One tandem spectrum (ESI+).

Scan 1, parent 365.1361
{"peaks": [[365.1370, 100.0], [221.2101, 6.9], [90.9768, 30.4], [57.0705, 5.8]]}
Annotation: Tentative composition C20H22NaO5+. A better scan would help confirm this. It comes off at 521 s.

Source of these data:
Organism or sample type: Homo sapiens
Mass spectrometer: Q Exactive
Method: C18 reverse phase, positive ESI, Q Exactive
Extract: ethanol-water (9:1)
Run type: standard
